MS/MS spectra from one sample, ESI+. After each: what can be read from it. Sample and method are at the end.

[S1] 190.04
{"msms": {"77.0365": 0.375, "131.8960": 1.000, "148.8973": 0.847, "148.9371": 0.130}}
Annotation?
Reads as inorganic or metal-containing ion. This scan alone may not settle the call. Retention 10.8 min.

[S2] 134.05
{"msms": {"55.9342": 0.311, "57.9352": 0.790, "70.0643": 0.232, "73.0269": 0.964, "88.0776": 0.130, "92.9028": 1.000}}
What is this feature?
Reads as inorganic or metal-containing ion. This scan alone may not settle the call. Retention 10.8 min.

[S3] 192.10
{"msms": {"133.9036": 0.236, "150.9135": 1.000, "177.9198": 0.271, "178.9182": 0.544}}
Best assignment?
Reads as inorganic or metal-containing ion. This scan alone may not settle the call. Retention 10.8 min.

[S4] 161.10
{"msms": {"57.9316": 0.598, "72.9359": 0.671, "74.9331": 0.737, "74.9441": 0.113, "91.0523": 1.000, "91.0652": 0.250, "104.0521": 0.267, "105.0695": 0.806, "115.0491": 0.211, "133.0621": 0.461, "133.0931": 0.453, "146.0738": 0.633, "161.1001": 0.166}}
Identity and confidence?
Reads as inorganic or metal-containing ion. This scan alone may not settle the call. Retention 10.8 min.

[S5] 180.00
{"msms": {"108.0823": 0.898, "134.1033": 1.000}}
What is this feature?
Reads as inorganic or metal-containing ion. This scan alone may not settle the call. Retention 10.8 min.

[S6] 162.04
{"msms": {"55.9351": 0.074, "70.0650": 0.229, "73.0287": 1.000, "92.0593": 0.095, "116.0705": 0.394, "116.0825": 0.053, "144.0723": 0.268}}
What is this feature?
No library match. Formula: undetermined. Small ions: 73.0287 C3H5O2+. Retention 10.8 min.

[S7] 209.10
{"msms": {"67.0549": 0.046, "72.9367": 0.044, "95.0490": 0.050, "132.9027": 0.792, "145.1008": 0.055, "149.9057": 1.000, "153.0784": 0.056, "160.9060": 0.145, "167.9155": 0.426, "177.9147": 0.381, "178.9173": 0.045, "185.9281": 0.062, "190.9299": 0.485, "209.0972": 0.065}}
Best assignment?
Reads as inorganic or metal-containing ion. Retention 10.8 min.

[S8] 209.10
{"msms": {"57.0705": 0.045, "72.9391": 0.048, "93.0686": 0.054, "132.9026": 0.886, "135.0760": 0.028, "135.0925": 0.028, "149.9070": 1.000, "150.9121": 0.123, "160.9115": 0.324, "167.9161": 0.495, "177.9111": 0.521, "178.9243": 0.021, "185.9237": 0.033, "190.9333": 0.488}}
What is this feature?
Reads as inorganic or metal-containing ion. Retention 10.8 min.

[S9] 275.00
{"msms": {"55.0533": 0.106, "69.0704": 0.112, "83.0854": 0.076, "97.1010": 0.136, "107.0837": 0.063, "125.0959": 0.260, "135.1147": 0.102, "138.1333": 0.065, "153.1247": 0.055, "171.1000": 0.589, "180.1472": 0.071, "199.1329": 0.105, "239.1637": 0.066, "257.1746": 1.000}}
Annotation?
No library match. Formula: undetermined. Retention 10.8 min.

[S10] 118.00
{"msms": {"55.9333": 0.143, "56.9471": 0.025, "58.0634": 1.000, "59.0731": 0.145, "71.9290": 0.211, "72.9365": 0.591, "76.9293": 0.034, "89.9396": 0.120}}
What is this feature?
Reads as inorganic or metal-containing ion. Retention 10.8 min.

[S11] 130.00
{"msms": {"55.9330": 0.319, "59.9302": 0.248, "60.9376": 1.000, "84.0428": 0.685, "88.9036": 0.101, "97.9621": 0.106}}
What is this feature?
Reads as inorganic or metal-containing ion. Retention 10.8 min.

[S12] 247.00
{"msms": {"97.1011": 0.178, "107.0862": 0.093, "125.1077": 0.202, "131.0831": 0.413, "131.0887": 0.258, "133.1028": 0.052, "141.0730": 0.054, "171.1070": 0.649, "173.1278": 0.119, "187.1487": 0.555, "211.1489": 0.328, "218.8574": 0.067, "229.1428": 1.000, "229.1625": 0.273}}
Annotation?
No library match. Formula: undetermined. Retention 10.8 min.

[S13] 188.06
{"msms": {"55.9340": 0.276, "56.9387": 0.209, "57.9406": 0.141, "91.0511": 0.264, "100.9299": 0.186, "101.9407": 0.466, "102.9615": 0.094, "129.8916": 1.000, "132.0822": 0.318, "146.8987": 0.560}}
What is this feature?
Reads as inorganic or metal-containing ion. This scan alone may not settle the call. Retention 10.8 min.

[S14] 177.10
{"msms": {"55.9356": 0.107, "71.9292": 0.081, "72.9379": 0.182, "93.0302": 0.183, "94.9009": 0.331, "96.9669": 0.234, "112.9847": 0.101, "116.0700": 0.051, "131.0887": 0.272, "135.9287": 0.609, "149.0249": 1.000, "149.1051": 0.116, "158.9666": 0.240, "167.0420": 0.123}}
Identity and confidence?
Reads as inorganic or metal-containing ion. This scan alone may not settle the call. Retention 10.8 min.

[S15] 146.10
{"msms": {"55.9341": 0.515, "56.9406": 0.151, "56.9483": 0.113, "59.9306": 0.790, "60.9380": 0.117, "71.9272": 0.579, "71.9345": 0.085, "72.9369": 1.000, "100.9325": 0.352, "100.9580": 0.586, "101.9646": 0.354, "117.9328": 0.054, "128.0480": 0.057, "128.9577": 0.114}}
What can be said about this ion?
Reads as inorganic or metal-containing ion. Retention 10.8 min.

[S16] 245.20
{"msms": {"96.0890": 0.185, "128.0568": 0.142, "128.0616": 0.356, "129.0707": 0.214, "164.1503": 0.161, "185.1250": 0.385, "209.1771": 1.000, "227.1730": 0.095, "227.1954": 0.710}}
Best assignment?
Reads as inorganic or metal-containing ion. This scan alone may not settle the call. The spectrum may be mixed. Retention 10.8 min.

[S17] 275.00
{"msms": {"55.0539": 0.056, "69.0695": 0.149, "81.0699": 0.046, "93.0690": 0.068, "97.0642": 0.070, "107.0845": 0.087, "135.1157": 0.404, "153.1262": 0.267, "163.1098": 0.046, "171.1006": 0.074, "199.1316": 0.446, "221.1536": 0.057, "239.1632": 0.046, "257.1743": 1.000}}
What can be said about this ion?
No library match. Formula: undetermined. Small ions: 69.0695 C5H9+, 55.0539 C4H7+. Retention 10.8 min.

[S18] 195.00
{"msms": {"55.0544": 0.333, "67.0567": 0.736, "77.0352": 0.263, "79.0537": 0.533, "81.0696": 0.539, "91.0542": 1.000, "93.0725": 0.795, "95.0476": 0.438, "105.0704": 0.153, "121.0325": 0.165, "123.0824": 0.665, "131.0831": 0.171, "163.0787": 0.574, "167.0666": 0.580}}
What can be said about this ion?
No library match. Formula: undetermined. Retention 10.8 min.

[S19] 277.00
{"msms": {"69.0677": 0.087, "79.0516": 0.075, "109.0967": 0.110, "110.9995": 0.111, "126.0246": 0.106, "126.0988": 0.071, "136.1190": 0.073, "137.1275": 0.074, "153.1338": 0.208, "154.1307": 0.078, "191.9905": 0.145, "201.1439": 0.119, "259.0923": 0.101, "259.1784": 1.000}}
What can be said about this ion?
Reads as inorganic or metal-containing ion. This scan alone may not settle the call. Retention 10.8 min.

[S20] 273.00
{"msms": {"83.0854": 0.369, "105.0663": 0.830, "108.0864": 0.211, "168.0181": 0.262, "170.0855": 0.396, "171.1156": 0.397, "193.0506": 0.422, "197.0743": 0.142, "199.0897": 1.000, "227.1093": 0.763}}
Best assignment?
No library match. Formula: undetermined. Retention 10.8 min.

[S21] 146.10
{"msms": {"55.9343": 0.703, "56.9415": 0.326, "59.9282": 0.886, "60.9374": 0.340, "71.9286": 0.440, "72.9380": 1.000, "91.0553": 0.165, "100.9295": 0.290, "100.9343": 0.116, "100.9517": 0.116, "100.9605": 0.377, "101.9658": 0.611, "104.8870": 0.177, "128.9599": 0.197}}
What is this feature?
Reads as inorganic or metal-containing ion. Retention 10.8 min.

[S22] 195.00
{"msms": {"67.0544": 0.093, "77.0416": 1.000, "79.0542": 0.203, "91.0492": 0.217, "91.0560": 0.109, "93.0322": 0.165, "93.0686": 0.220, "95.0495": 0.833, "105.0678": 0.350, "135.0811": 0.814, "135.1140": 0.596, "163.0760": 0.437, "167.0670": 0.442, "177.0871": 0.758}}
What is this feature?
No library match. Formula: undetermined. Retention 10.8 min.

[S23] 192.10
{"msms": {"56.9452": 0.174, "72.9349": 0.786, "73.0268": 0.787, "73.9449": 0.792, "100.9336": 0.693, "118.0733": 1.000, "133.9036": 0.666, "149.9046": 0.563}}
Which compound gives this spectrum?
Reads as inorganic or metal-containing ion. This scan alone may not settle the call. Retention 10.8 min.

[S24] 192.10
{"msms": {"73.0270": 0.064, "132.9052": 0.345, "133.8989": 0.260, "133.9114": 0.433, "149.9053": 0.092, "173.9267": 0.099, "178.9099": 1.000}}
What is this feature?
Reads as inorganic or metal-containing ion. This scan alone may not settle the call. Retention 10.9 min.

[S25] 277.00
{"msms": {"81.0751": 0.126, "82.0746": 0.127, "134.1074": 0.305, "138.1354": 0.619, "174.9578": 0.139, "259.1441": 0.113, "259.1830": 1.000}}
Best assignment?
Reads as inorganic or metal-containing ion. This scan alone may not settle the call. Retention 10.8 min.

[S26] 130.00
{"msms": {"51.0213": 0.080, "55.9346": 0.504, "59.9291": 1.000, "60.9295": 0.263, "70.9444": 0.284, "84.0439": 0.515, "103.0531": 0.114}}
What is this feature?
Reads as inorganic or metal-containing ion. Retention 10.8 min.

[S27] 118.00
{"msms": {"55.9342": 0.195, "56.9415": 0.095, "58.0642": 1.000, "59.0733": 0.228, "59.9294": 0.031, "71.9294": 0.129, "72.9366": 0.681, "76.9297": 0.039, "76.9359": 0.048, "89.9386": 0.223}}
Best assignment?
Reads as inorganic or metal-containing ion. Retention 10.8 min.

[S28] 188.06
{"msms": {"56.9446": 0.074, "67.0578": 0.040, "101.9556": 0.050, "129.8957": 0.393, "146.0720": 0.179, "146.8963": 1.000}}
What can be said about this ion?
Reads as inorganic or metal-containing ion. Retention 10.8 min.

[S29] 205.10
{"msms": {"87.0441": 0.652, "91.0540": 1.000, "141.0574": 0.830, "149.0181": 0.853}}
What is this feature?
Reads as inorganic or metal-containing ion. This scan alone may not settle the call. Retention 10.8 min.

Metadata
Organism: Mus musculus
Acquired on: ABI Sciex 5600 TripleTOF
Study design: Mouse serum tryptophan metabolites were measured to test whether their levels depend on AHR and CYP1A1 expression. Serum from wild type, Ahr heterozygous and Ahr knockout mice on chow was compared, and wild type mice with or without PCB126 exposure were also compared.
Sample: material: serum; treatment: none (chow diet); genotype: Ahr knockout (Ahr-/-); chromatography: Reversed phase; ACQUITY UPLC BEH C18 (100 x 2.1mm,1.7um)
Dataset: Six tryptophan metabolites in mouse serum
